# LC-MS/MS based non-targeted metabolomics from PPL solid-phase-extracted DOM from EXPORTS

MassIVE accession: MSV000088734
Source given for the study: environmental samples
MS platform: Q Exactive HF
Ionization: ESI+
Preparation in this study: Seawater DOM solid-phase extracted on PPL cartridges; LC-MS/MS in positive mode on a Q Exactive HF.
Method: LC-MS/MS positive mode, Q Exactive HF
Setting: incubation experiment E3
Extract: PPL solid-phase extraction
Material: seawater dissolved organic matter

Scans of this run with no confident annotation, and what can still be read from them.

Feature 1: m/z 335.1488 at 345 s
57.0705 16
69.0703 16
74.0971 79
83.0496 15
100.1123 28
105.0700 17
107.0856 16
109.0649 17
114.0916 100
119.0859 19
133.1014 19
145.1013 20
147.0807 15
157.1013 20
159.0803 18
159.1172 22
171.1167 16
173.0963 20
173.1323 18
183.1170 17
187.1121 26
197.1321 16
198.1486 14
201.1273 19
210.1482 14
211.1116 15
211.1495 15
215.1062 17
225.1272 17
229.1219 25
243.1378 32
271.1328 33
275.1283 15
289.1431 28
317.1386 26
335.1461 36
Composition C18H23O6+; not identified further. Estimated probability 1.00.
Peak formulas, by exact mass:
57.0705 C4H9+
69.0703 C5H9+
83.0496 C5H7O+
105.0700 C8H9+
107.0856 C8H11+
109.0649 C7H9O+
119.0859 C9H11+
133.1014 C10H13+
145.1013 C11H13+ (C7H10O6 lost)
147.0807 C10H11O+ (C8H12O5 lost)
157.1013 C12H13+ (C6H10O6 lost)
159.0803 C11H11O+ (C7H12O5 lost)
159.1172 C12H15+ (C6H8O6 lost)
171.1167 C13H15+ (C5H8O6 lost)
173.0963 C12H13O+ (C6H10O5 lost)
173.1323 C13H17+ (C5H6O6 lost)
183.1170 C14H15+ (C4H8O6 lost)
187.1121 C13H15O+ (C5H8O5 lost)
197.1321 C15H17+ (C3H6O6 lost)
201.1273 C14H17O+ (C4H6O5 lost)
211.1116 C15H15O+ (C3H8O5 lost)
211.1495 C16H19+ (C2H4O6 lost)
225.1272 C16H17O+ (C2H6O5 lost)
243.1378 C16H19O2+ (C2H4O4 lost)
271.1328 C17H19O3+ (CH2O2 + H2O lost)
275.1283 C16H19O4+ (C2H4O2 lost)
317.1386 C18H21O5+ (H2O lost)
335.1461 C18H23O6+ (precursor)

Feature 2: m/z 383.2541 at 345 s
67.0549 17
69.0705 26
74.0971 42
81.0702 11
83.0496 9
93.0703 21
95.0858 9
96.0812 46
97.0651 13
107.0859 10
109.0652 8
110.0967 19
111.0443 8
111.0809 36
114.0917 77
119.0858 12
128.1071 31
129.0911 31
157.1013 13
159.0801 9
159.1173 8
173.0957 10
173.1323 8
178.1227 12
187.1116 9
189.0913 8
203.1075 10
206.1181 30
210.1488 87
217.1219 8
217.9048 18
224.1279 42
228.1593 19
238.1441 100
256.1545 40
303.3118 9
Tentative composition C20H35N2O5+. Estimated probability 0.52.
Peak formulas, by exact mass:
67.0549 C5H7+
69.0705 C5H9+
74.0971 C4H12N+
81.0702 C6H9+
83.0496 C5H7O+
93.0703 C7H9+
95.0858 C7H11+
96.0812 C6H10N+
97.0651 C6H9O+
107.0859 C8H11+
109.0652 C7H9O+
110.0967 C7H12N+
111.0443 C6H7O2+
111.0809 C7H11O+
114.0917 C6H12NO+
119.0858 C9H11+
128.1071 C7H14NO+
129.0911 C7H13O2+
157.1013 C12H13+
159.0801 C11H11O+
159.1173 C12H15+
173.0957 C12H13O+
173.1323 C13H17+
178.1227 C11H16NO+
187.1116 C13H15O+ (C7H20N2O4 lost)
189.0913 C12H13O2+ (C8H22N2O3 lost)
203.1075 C13H15O2+ (C7H20N2O3 lost)
206.1181 C12H16NO2+ (C8H19NO3 lost)
210.1488 C12H20NO2+ (C8H15NO3 lost)
224.1279 C12H18NO3+ (C8H17NO2 lost)
228.1593 C12H22NO3+ (C8H13NO2 lost)
238.1441 C13H20NO3+ (C7H15NO2 lost)
256.1545 C13H22NO4+ (C7H13NO lost)

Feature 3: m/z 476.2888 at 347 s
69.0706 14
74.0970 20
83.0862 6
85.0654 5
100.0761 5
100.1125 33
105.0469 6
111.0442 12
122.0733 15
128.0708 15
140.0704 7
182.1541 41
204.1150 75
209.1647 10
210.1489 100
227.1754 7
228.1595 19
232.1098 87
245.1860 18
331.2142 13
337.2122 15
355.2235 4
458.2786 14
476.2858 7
Neutral losses: H2O to 458.2786. Small ions: 128.0708 C6H10NO2+, 111.0442 C6H7O2+, 100.1125 C6H14N+, 83.0862 C6H11+, 74.0970 C4H12N+, 69.0706 C5H9+.

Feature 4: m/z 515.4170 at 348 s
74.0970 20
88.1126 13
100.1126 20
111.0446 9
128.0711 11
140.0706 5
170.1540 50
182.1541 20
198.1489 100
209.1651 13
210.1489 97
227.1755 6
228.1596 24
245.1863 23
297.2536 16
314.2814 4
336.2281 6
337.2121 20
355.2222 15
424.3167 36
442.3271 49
Candidate ion formulas, none certain: C27H55N4O5+ (score 0.23, explains 75%). Small ions: 170.1540 C10H20NO+, 128.0711 C6H10NO2+, 111.0446 C6H7O2+, 100.1126 C6H14N+, 88.1126 C5H14N+, 74.0970 C4H12N+.

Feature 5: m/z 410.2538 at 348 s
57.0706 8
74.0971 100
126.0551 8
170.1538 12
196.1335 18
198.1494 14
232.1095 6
Candidate ion formulas, none certain: C22H36NO6+ (score 0.72, explains 63%). Under C22H36NO6+: main product ions: 198.1494 C11H20NO2+, 196.1335 C11H18NO2+, 170.1538 C10H20NO+, 57.0706 C4H9+.

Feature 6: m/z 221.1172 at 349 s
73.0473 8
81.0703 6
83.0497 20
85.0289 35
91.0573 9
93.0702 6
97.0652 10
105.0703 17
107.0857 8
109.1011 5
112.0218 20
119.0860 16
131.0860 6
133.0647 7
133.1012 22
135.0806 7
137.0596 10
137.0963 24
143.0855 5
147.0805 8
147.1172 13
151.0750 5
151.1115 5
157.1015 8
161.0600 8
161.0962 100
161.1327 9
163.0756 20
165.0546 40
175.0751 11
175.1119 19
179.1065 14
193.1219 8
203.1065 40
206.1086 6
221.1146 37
C13H17O3+; most likely C13H16O3 as [M+H]+. No structure assigned. Estimated probability 0.82.
Peak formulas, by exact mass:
81.0703 C6H9+ (C7H8O3 lost)
83.0497 C5H7O+ (C8H10O2 lost)
85.0289 C4H5O2+ (C9H12O lost)
93.0702 C7H9+ (C6H8O3 lost)
97.0652 C6H9O+ (C7H8O2 lost)
105.0703 C8H9+ (C5H8O3 lost)
107.0857 C8H11+ (C5H6O3 lost)
109.1011 C8H13+ (C5H4O3 lost)
119.0860 C9H11+ (C4H6O3 lost)
131.0860 C10H11+ (C3H6O3 lost)
133.0647 C9H9O+ (C4H8O2 lost)
133.1012 C10H13+ (C3H4O3 lost)
135.0806 C9H11O+ (C4H6O2 lost)
137.0596 C8H9O2+ (C5H8O lost)
137.0963 C9H13O+ (C4H4O2 lost)
143.0855 C11H11+ (C2H6O3 lost)
147.0805 C10H11O+ (C3H6O2 lost)
147.1172 C11H15+ (C2H2O3 lost)
151.0750 C9H11O2+ (C4H6O lost)
151.1115 C10H15O+ (C3H2O2 lost)
157.1015 C12H13+ (CH2O2 + H2O lost)
161.0600 C10H9O2+ (C3H8O lost)
161.0962 C11H13O+ (C2H4O2 lost)
163.0756 C10H11O2+ (C3H6O lost)
165.0546 C9H9O3+ (C4H8 lost)
175.0751 C11H11O2+ (C2H6O lost)
175.1119 C12H15O+ (CH2O2 lost)
179.1065 C11H15O2+ (C2H2O lost)
193.1219 C12H17O2+ (CO lost)
203.1065 C13H15O2+ (H2O lost)

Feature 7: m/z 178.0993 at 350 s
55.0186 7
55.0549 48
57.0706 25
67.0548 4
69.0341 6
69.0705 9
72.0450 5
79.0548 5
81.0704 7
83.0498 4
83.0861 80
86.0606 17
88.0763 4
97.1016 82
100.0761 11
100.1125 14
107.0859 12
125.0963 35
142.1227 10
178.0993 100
C8H17ClNO+; most likely C8H16ClNO as [M+H]+. No structure assigned. Estimated probability 0.89.
Possible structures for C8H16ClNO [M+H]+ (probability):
8-chlorooctanamide, NC(=O)CCCCCCCCl (34%)
3-chlorooctanamide, CCCCCC(Cl)CC(N)=O (6%)
other (60%)
Peak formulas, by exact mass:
55.0186 C3H3O+ (C5H14ClN lost)
55.0549 C4H7+ (C4H10ClNO lost)
57.0706 C4H9+ (C4H8ClNO lost)
67.0548 C5H7+ (C3H10ClNO lost)
69.0341 C4H5O+ (C4H12ClN lost)
69.0705 C5H9+ (C3H8ClNO lost)
72.0450 C3H6NO+ (C5H11Cl lost)
79.0548 C6H7+ (C2H10ClNO lost)
81.0704 C6H9+ (C2H8ClNO lost)
83.0498 C5H7O+ (C3H10ClN lost)
83.0861 C6H11+ (C2H6ClNO lost)
86.0606 C4H8NO+ (C4H9Cl lost)
88.0763 C4H10NO+ (C4H7Cl lost)
97.1016 C7H13+ (CH4ClNO lost)
100.0761 C5H10NO+ (C3H7Cl lost)
100.1125 C6H14N+ (C2H3ClO lost)
142.1227 C8H16NO+ (HCl lost)
178.0993 C8H17ClNO+ (precursor)

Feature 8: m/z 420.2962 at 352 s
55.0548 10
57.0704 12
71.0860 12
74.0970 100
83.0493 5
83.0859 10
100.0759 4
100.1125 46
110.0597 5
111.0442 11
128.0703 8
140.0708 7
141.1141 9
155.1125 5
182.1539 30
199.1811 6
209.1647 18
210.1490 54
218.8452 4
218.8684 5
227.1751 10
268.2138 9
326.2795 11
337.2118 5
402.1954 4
Candidate ion formulas, none certain: C21H42NO7+ (score 0.34, explains 59%). Small ions: 141.1141 C6H13N4+, 140.0708 C7H10NO2+, 111.0442 C6H7O2+, 100.1125 C6H14N+, 83.0859 C6H11+, 74.0970 C4H12N+, 71.0860 C5H11+, 57.0704 C4H9+, 55.0548 C4H7+.

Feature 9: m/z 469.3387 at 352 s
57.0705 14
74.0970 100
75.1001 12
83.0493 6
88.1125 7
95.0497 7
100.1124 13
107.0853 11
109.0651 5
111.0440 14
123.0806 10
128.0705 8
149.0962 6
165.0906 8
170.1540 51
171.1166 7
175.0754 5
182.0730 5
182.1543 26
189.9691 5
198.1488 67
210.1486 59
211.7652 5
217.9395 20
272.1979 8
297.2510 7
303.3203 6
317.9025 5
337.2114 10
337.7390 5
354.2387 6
Tentative composition C24H45N4O5+. Another ion of the same compound would help confirm this. Estimated probability 0.84.
Peak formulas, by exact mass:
57.0705 C4H9+
74.0970 C4H12N+
83.0493 C5H7O+
88.1125 C5H14N+
95.0497 C6H7O+
100.1124 C6H14N+
107.0853 C8H11+
109.0651 C7H9O+
111.0440 C6H7O2+
123.0806 C8H11O+
128.0705 C6H10NO2+
149.0962 C10H13O+
165.0906 C10H13O2+
170.1540 C10H20NO+
171.1166 C13H15+
175.0754 C11H11O2+
182.1543 C11H20NO+
198.1488 C11H20NO2+
210.1486 C12H20NO2+
272.1979 C13H26N3O3+ (C11H19NO2 lost)
354.2387 C18H32N3O4+ (C6H13NO lost)

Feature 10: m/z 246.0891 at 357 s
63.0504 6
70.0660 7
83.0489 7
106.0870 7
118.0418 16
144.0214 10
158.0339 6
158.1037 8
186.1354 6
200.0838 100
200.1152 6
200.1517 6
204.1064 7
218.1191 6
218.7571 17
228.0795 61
Tentative composition C11H17ClNO3+. Another ion of the same compound would help confirm this. Estimated probability 0.85.
Peak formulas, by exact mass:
70.0660 C4H8N+ (C7H9ClO3 lost)
83.0489 C5H7O+ (C6H10ClNO2 lost)
106.0870 C4H12NO2+ (C7H5ClO lost)
118.0418 C5H9ClN+ (C6H8O3 lost)
144.0214 C6H7ClNO+ (C5H10O2 lost)
200.0838 C10H15ClNO+ (CH2O2 lost)
228.0795 C11H15ClNO2+ (H2O lost)

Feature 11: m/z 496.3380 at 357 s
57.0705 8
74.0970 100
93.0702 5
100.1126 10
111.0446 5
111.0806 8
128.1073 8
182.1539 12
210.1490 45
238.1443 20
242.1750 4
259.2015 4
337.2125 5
Tentative composition C26H46N3O6+. Another ion of the same compound would help confirm this. Estimated probability 0.85.
Peak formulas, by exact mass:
57.0705 C4H9+
74.0970 C4H12N+
93.0702 C7H9+
100.1126 C6H14N+
111.0446 C6H7O2+
111.0806 C7H11O+
128.1073 C7H14NO+
182.1539 C11H20NO+
210.1490 C12H20NO2+
238.1443 C13H20NO3+
242.1750 C13H24NO3+
259.2015 C13H27N2O3+
337.2125 C18H29N2O4+ (C8H17NO2 lost)

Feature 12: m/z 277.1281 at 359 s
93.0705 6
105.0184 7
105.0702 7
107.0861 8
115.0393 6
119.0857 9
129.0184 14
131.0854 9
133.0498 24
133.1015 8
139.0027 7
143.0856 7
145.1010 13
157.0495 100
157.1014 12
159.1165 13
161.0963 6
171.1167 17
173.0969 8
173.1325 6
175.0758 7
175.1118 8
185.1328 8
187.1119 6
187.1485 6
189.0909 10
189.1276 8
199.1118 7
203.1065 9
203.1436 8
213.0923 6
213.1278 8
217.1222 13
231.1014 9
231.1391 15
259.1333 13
[M+H]+ of C12H20O7; best candidate, uncertain: Triethyl citrate, CCOC(=O)CC(O)(CC(=O)OCC)C(=O)OCC. Estimated probability 0.61.
Possible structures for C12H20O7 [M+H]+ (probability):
Triethyl citrate, CCOC(=O)CC(O)(CC(=O)OCC)C(=O)OCC (61%)
other (39%)
Peak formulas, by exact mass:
93.0705 C7H9+ (C5H12O7 lost)
105.0184 C3H5O4+ (C9H16O3 lost)
105.0702 C8H9+ (C4H12O7 lost)
107.0861 C8H11+ (C4H10O7 lost)
115.0393 C5H7O3+ (C7H14O4 lost)
119.0857 C9H11+ (C3H10O7 lost)
129.0184 C5H5O4+ (C7H16O3 lost)
131.0854 C10H11+ (C2H10O7 lost)
133.0498 C5H9O4+ (C7H12O3 lost)
133.1015 C10H13+ (C2H8O7 lost)
143.0856 C11H11+ (CH10O7 lost)
145.1010 C11H13+ (CH8O7 lost)
157.0495 C7H9O4+ (C5H12O3 lost)
161.0963 C11H13O+ (CH8O6 lost)
175.0758 C11H11O2+ (CH10O5 lost)

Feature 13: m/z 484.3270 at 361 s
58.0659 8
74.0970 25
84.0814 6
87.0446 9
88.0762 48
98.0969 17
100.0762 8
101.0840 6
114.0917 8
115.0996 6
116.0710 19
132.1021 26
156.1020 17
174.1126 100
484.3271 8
Tentative composition C26H46NO7+. Likely class: Organooxygen compounds. Estimated probability 0.85.
Peak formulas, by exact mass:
58.0659 C3H8N+
74.0970 C4H12N+
84.0814 C5H10N+
87.0446 C4H7O2+
88.0762 C4H10NO+
98.0969 C6H12N+
100.0762 C5H10NO+
114.0917 C6H12NO+
116.0710 C5H10NO2+
132.1021 C6H14NO2+
156.1020 C8H14NO2+
174.1126 C8H16NO3+
484.3271 C26H46NO7+ (precursor)

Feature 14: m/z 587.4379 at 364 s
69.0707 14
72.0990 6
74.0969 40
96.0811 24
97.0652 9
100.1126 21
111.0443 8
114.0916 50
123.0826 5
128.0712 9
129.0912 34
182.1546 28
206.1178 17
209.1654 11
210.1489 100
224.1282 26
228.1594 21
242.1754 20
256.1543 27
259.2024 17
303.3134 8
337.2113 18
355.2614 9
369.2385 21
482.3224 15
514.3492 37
C30H59N4O7+; most likely C30H55N3O7 as [M+NH4]+. No structure assigned. Estimated probability 0.80.
Peak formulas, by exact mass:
69.0707 C5H9+
74.0969 C4H12N+
96.0811 C6H10N+
97.0652 C6H9O+
100.1126 C6H14N+
111.0443 C6H7O2+
114.0916 C6H12NO+
128.0712 C6H10NO2+
129.0912 C7H13O2+
182.1546 C11H20NO+
206.1178 C12H16NO2+
209.1654 C12H21N2O+
210.1489 C12H20NO2+
224.1282 C12H18NO3+
228.1594 C12H22NO3+
242.1754 C13H24NO3+
256.1543 C13H22NO4+
259.2024 C13H27N2O3+
303.3134 C16H39N4O+
369.2385 C19H33N2O5+
514.3492 C26H48N3O7+ (C4H11N lost)

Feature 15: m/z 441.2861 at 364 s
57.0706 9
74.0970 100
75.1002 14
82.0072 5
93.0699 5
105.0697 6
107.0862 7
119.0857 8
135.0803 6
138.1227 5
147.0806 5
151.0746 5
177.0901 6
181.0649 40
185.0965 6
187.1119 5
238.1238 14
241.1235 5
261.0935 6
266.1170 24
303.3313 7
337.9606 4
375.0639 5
Candidate ion formulas, none certain: C25H37N4O3+ (score 0.28, explains 75%). Small ions: 147.0806 C10H11O+, 119.0857 C9H11+, 107.0862 C8H11+, 105.0697 C8H9+, 74.0970 C4H12N+.
